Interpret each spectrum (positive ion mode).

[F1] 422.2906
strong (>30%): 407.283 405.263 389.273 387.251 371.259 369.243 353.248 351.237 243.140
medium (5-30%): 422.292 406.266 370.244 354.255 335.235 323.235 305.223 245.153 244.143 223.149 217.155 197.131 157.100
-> Best ion formula, uncertain: C24H40NO5+. A better scan would help confirm this. It comes off at 4.4 min.

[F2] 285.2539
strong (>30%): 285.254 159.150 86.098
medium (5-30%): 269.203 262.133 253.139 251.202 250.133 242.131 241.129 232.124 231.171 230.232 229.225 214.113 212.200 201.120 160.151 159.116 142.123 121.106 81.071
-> Best ion formula, uncertain: C16H33N2O2+. It comes off at 4.4 min.

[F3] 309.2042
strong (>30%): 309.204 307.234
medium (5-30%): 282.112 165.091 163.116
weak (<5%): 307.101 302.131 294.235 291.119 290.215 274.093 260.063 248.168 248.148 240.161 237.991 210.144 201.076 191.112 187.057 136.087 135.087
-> Best ion formula, uncertain: C16H30NaO4+. Another ion of the same compound would help confirm this. It comes off at 4.4 min.

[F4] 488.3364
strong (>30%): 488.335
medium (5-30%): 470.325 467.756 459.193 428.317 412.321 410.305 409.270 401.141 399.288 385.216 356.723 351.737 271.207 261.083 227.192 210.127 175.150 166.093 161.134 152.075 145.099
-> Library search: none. No formula scored well. Precursor loses C2H4O2 to 428.317. Low-mass fragments fit 161.134 C12H17+. It comes off at 4.4 min.

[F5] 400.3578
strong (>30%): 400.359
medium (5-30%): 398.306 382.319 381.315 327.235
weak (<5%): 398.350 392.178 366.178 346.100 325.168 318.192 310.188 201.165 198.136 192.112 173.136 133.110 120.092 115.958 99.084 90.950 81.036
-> Composition C27H46NO+; not identified further. A better scan would help confirm this. It comes off at 4.5 min.

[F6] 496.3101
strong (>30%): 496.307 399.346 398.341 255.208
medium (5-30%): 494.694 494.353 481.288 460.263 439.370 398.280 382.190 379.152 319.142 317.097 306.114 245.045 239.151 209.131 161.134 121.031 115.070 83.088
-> Best ion formula, uncertain: C27H46NO5S+. It comes off at 4.5 min.

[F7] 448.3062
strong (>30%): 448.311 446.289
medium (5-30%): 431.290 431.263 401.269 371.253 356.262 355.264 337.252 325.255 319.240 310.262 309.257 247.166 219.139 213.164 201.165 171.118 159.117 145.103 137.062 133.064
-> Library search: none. No formula scored well. Low-mass fragments fit 171.118 C13H15+. It comes off at 4.5 min.

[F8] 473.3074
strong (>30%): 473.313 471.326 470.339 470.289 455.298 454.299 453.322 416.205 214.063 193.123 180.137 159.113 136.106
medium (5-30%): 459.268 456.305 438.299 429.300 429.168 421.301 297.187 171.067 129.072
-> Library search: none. No formula scored well. Precursor loses H2O to 455.298. Low-mass fragments fit 171.067 C9H7N4+, 159.113 C7H15N2O2+. It comes off at 4.5 min.

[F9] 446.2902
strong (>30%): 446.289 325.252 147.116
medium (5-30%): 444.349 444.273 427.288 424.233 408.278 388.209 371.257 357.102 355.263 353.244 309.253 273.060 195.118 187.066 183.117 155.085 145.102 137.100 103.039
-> Best ion formula, uncertain: C26H40NO5+. It comes off at 4.5 min.

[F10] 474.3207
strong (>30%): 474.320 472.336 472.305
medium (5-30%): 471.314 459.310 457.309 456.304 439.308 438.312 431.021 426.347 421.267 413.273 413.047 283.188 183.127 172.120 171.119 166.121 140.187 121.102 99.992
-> Best ion formula, uncertain: C28H44NO5+. A better scan would help confirm this. It comes off at 4.6 min.

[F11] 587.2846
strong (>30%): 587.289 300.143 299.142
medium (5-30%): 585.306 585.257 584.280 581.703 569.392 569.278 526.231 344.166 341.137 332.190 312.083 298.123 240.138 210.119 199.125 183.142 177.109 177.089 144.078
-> Best ion formula, uncertain: C33H39N4O6+. A better scan would help confirm this. Estimated probability 0.79. It comes off at 4.6 min.
Possible structures for C33H38N4O6 [M+H]+ (probability): 0.10 CC=C1C(=Cc2[nH]c(C=c3[nH]c(=CC4=NC(=O)C(CC)=C4C)c(C)c3CCC(=O)O)c(CCC(=O)O)c2C)N=C(O)C1C | 0.90 none of these
Fragment ions: 144.078 C5H10N3O2+ | 240.138 C14H16N4+• | 298.123 C21H16NO+ | 299.142 C20H17N3+• | 332.190 C22H24N2O+• | 341.137 C18H19N3O4+• | 344.166 C23H22NO2+ | 569.278 C33H37N4O5+ (H2O lost) | 587.289 precursor

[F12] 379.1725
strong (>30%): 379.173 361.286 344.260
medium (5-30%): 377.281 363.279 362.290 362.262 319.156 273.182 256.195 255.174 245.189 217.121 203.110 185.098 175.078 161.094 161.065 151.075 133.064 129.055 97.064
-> Best ion formula, uncertain: C18H28NaO7+. A better scan would help confirm this. It comes off at 4.6 min.

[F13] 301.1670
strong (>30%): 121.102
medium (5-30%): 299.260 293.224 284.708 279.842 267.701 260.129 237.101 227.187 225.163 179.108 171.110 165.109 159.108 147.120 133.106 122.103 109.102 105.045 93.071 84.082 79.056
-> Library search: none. No formula scored well. Low-mass fragments fit 121.102 C9H13+, 105.045 C6H5N2+. It comes off at 4.6 min.

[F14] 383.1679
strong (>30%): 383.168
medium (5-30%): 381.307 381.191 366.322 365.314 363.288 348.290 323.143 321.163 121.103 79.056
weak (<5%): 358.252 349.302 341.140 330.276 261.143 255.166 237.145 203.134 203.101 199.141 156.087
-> Best ion formula, uncertain: C17H28NaO8+. A better scan would help confirm this. It comes off at 4.6 min.

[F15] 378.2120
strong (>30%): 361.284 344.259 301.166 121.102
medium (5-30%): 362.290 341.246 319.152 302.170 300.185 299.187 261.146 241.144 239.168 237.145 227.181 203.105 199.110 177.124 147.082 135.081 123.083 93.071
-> Best ion formula, uncertain: C17H32NO8+. It comes off at 4.6 min.

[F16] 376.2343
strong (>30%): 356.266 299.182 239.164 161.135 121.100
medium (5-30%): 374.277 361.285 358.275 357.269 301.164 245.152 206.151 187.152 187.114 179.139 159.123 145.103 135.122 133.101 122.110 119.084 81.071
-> Composition C18H34NO7+; not identified further. A better scan would help confirm this. Much of the strong signal is not assigned to this ion. It comes off at 4.6 min.

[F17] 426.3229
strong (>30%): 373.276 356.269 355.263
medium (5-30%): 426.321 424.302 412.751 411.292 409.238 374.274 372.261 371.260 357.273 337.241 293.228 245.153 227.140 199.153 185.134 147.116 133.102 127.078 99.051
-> [M+NH4]+ of C24H40O5; a weak lead is cholic acid, CC(CCC(=O)O)C1CCC2C3C(O)CC4CC(O)CCC4(C)C3CC(O)C12C or something close to it. It comes off at 4.6 min.

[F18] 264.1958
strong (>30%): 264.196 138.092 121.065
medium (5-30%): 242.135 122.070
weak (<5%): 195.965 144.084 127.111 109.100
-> C16H26NO2+; most likely C16H25NO2 as [M+H]+. No structure assigned. A better scan would help confirm this. Estimated probability 0.84. It comes off at 4.7 min.
Possible structures for C16H25NO2 [M+H]+ (probability): 0.25 N-[2-(4-hydroxyphenyl)ethyl]octanamide, CCCCCCCC(=O)NCCc1ccc(O)cc1 | 0.75 none of these
Fragment ions: 121.065 C8H9O+ (C8H17NO lost) | 127.111 C8H15O+ (C8H11NO lost) | 138.092 C8H12NO+ (C8H14O lost) | 264.196 precursor

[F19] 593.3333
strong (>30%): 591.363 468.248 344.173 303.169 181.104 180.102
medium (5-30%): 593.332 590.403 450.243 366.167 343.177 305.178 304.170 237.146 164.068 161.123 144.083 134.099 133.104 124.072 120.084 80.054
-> C33H45N4O6+; most likely C33H44N4O6 as [M+H]+. No structure assigned. Class: Tetrapyrroles and derivatives. Estimated probability 0.88. It comes off at 4.7 min.
Possible structures for C33H44N4O6 [M+H]+ (probability): 0.46 Urobilinogen, CCC1=C(C)C(Cc2[nH]c(Cc3[nH]c(CC4NC(=O)C(C)=C4CC)c(C)c3CCC(=O)O)c(CCC(=O)O)c2C)NC1=O | 0.54 none of these
Fragment ions: 180.102 C10H14NO2+ | 237.146 C9H21N2O5+ | 343.177 C18H23N4O3+ | 366.167 C17H24N3O6+ | 450.243 C31H32NO2+ (C2H13N3O4 lost) | 593.332 precursor

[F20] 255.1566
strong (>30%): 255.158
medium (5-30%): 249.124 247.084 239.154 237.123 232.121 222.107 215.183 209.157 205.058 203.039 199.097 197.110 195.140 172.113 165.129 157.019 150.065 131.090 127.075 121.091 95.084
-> Best ion formula, uncertain: C12H24NaO4+. A better scan would help confirm this. It comes off at 4.7 min.

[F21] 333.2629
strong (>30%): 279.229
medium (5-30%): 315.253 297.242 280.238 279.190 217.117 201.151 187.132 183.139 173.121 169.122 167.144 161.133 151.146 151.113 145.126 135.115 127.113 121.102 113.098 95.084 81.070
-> Composition C18H37O5+; not identified further. A better scan would help confirm this. It comes off at 4.8 min.

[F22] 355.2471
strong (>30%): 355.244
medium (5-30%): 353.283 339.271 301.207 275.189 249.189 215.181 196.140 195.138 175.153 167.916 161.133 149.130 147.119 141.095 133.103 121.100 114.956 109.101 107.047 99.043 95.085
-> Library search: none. No formula scored well. Low-mass fragments fit 161.133 C12H17+, 109.101 C8H13+, 95.085 C7H11+. It comes off at 4.8 min.

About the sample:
Species: Homo sapiens
Acquired on: maXis
Study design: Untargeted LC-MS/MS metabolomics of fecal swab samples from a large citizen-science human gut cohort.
Clinical group: unhealthy (not otherwise specified)
Material: feces
Extract: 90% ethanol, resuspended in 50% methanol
Title: AmericanGut3K dataset
MassIVE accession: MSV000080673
